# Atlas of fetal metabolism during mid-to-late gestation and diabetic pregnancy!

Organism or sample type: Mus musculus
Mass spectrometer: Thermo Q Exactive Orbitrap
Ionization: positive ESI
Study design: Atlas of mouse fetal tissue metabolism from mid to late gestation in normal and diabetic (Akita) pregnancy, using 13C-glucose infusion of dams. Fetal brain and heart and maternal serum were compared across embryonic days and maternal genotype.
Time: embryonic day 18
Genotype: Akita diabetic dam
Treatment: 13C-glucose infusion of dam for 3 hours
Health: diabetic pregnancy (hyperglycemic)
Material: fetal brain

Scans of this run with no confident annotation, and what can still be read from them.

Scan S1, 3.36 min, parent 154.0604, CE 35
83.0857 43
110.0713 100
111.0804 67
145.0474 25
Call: Likely formula C6H7N3O2 ([M+H]+, ion C6H8N3O2+). Much of the strong signal is not assigned to this ion. The spectrum may be mixed.

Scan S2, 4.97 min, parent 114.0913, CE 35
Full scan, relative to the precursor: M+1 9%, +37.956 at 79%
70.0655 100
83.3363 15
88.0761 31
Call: Likely formula C6H11NO ([M+H]+, ion C6H12NO+).
Ranked candidates for C6H13NO2 [M+H-H2O]+: 4-(2-Hydroxyethyl)morpholine, OCCN1CCOCC1: 0.16; not listed: 0.84

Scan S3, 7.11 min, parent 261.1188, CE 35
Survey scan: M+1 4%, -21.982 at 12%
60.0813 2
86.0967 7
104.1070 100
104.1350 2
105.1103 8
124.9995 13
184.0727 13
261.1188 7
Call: Tentative composition C12H18N2NaO3+. This ion alone may not settle the call.

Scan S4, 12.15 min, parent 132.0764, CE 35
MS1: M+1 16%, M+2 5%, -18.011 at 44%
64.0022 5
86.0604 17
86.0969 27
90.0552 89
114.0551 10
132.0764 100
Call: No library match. No formula scored well. Low-mass fragments fit 90.0552 C3H8NO2+, 86.0604 C4H8NO+.

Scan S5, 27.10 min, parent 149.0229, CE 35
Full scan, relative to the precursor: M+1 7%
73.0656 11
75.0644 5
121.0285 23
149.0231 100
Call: Tentative composition C8H5O3+.
